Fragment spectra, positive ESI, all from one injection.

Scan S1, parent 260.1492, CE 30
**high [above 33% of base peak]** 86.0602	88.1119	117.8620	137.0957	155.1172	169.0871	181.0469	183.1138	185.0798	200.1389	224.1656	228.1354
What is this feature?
Composition C12H22NO5+; not identified further. This scan alone may not settle the call. Observed at 38 s.

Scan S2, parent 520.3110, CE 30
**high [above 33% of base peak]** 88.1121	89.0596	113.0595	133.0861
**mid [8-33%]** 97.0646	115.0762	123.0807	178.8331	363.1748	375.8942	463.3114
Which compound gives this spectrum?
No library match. Ranked ion formulas (unconfirmed): C25H46NO10+, score 0.66. Under C25H46NO10+: fragments: 133.0861 C6H13O3+, 123.0807 C8H11O+, 115.0762 C6H11O2+, 113.0595 C6H9O2+, 97.0646 C6H9O+, 89.0596 C4H9O2+. The spectrum may be mixed. Observed at 38 s.

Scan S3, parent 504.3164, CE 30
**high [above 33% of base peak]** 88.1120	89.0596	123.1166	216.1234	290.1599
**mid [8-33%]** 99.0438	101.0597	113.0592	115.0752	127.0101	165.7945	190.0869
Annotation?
Best ion formula, uncertain: C25H46NO9+. The spectrum may be mixed. Observed at 39 s.
Peaks:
  88.1120: C5H14N+
  89.0596: C4H9O2+
  99.0438: C5H7O2+
  101.0597: C5H9O2+
  113.0592: C6H9O2+
  115.0752: C6H11O2+
  123.1166: C9H15+
  190.0869: C11H12NO2+
  216.1234: C10H18NO4+
  290.1599: C13H24NO6+
Possible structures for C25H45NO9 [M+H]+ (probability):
  0.39 Pederin, C=C1CC(OC)(C(O)C(=O)NC(OC)C2CC(O)C(C)(C)C(CC(COC)OC)O2)OC(C)C1C
  0.61 not listed

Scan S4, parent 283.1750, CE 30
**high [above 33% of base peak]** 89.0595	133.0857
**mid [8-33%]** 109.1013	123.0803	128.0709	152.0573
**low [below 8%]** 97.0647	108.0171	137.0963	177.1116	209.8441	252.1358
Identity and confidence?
[M+H]+ of C12H26O7; probably Hexaethylene glycol, OCCOCCOCCOCCOCCOCCO or a near isomer. Class: Organooxygen compounds. Observed at 39 s.
Peaks:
  89.0595: C4H9O2+ loss of C8H18O5
  97.0647: C6H9O+ loss of C6H18O6
  109.1013: C8H13+ loss of C4H14O7
  123.0803: C8H11O+ loss of C4H16O6
  133.0857: C6H13O3+ loss of C6H14O4
  137.0963: C9H13O+ loss of C3H14O6
  177.1116: C8H17O4+ loss of C4H10O3
Possible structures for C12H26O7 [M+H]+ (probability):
  0.44 Hexaethylene glycol, OCCOCCOCCOCCOCCOCCO
  0.56 not listed

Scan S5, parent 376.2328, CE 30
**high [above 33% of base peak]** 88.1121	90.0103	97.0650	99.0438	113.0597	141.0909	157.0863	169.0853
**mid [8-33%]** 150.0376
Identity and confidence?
Best ion formula, uncertain: C18H34NO7+. This scan alone may not settle the call. Observed at 39 s.
Peaks:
  88.1121: C5H14N+
  97.0650: C6H9O+
  99.0438: C5H7O2+
  113.0597: C6H9O2+
  141.0909: C8H13O2+
  157.0863: C8H13O3+
  169.0853: C9H13O3+

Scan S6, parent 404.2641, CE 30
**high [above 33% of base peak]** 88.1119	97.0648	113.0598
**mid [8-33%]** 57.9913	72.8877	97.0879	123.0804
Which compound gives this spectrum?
Best ion formula, uncertain: C20H38NO7+. This scan alone may not settle the call. The spectrum may be mixed. Observed at 39 s.
Peaks:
  57.9913: CNO2+
  88.1119: C5H14N+
  97.0648: C6H9O+
  113.0598: C6H9O2+
  123.0804: C8H11O+

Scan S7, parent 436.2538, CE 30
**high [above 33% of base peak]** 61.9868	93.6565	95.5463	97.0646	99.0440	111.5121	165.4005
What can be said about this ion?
Best ion formula, uncertain: C20H38NO9+. This ion alone may not settle the call. Observed at 39 s.
Peaks:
  97.0646: C6H9O+
  99.0440: C5H7O2+

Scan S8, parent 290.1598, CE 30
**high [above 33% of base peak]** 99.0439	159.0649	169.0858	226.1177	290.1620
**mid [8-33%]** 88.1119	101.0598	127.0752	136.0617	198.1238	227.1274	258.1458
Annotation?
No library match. No formula scored well. Fragments with one fitting formula: 169.0858 C9H13O3+, 159.0649 C7H11O4+, 136.0617 C5H6N5+, 127.0752 C7H11O2+, 101.0598 C5H9O2+, 99.0439 C5H7O2+, 88.1119 C5H14N+. Possible markers: 136.0617 (protonated adenine). The spectrum may be mixed. Observed at 39 s.

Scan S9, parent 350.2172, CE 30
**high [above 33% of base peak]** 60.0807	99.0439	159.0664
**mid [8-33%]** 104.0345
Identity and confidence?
Composition C16H32NO7+; not identified further. This scan alone may not settle the call. The spectrum may be mixed. Observed at 39 s.
Peaks:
  99.0439: C5H7O2+

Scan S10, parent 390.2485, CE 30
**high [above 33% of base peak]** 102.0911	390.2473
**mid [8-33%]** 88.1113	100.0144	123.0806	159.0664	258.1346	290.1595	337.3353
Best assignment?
Best ion formula, uncertain: C19H36NO7+. This scan alone may not settle the call. The spectrum may be mixed. Observed at 39 s.
Peaks:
  88.1113: C5H14N+
  102.0911: C5H12NO+
  123.0806: C8H11O+
  290.1595: C13H24NO6+ loss of C6H12O
  390.2473: C19H36NO7+ precursor

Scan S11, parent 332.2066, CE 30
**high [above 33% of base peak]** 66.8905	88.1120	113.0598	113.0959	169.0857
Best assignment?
Best ion formula, uncertain: C16H30NO6+. This scan alone may not settle the call. The spectrum may be mixed. Observed at 39 s.
Peaks:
  88.1120: C5H14N+
  113.0598: C6H9O2+
  113.0959: C7H13O+
  169.0857: C9H13O3+ loss of C7H17NO3

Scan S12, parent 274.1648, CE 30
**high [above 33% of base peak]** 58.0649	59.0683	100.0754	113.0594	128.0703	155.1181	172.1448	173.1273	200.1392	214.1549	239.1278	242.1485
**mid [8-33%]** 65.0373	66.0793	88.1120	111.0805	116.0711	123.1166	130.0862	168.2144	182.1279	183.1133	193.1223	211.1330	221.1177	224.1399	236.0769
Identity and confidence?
Composition C13H24NO5+; not identified further. This scan alone may not settle the call. The spectrum may be mixed. Observed at 39 s.

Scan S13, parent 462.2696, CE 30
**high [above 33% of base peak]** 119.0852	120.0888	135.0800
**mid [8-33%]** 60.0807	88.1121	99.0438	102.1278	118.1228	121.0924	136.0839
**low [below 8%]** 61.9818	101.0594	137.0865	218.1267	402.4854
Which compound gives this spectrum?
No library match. No formula scored well. Fragments with one fitting formula: 135.0800 C9H11O+, 119.0852 C9H11+, 118.1228 C6H16NO+, 102.1278 C6H16N+, 101.0594 C5H9O2+, 99.0438 C5H7O2+, 88.1121 C5H14N+, 60.0807 C3H10N+. The spectrum may be mixed. Observed at 40 s.

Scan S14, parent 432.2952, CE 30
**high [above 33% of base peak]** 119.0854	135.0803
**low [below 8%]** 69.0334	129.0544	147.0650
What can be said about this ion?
Best ion formula, uncertain: C22H42NO7+. This scan alone may not settle the call. The spectrum may be mixed. Observed at 40 s.
Peaks:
  69.0334: C4H5O+
  119.0854: C9H11+
  129.0544: C6H9O3+
  135.0803: C9H11O+
  147.0650: C6H11O4+

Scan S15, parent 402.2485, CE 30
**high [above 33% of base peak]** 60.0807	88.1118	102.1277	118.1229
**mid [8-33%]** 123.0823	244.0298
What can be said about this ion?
Best ion formula, uncertain: C20H36NO7+. This ion alone may not settle the call. The spectrum may be mixed. Observed at 40 s.
Peaks:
  60.0807: C3H10N+
  88.1118: C5H14N+
  102.1277: C6H16N+
  118.1229: C6H16NO+

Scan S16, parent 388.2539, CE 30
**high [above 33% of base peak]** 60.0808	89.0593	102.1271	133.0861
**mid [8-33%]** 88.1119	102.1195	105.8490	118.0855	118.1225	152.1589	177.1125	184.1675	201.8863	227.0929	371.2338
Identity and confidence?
Composition C16H38NO9+; not identified further. Class: Organooxygen compounds. This scan alone may not settle the call. The spectrum may be mixed. Observed at 40 s.
Peaks:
  89.0593: C4H9O2+
  133.0861: C6H13O3+
  177.1125: C8H17O4+

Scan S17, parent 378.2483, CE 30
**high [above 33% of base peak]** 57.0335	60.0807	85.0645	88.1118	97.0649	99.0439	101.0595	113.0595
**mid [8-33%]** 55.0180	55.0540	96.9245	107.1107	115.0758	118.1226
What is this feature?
Composition C18H36NO7+; not identified further. This scan alone may not settle the call. The spectrum may be mixed. Observed at 40 s.
Peaks:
  55.0180: C3H3O+
  55.0540: C4H7+
  57.0335: C3H5O+
  85.0645: C5H9O+
  97.0649: C6H9O+
  99.0439: C5H7O2+
  101.0595: C5H9O2+
  113.0595: C6H9O2+
  115.0758: C6H11O2+

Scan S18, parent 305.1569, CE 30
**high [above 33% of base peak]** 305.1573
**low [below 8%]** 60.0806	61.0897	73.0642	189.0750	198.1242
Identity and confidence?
Composition C12H26NaO7+; not identified further. This ion alone may not settle the call. The spectrum may be mixed. Observed at 40 s.

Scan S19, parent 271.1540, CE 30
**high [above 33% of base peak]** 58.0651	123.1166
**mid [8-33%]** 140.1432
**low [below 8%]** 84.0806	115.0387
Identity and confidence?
Best ion formula, uncertain: C14H23O5+. This ion alone may not settle the call. Some main peaks are unassigned, so the spectrum may be mixed. The spectrum may be mixed. Observed at 40 s.

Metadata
Sample origin: Caenorhabditis elegans
Acquired on: Thermo Orbitrap ID-X Tribrid
Study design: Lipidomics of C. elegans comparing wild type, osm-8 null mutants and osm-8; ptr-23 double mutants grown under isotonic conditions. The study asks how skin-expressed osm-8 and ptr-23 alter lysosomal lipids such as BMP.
Method: positive mode lipidomics, C18
Time: day 1 adult
Material: whole worms (day 1 adults)
Genotype: osm-8(dr170) mutant
Medium: NGM plates with OP50, 51 mM NaCl
Project: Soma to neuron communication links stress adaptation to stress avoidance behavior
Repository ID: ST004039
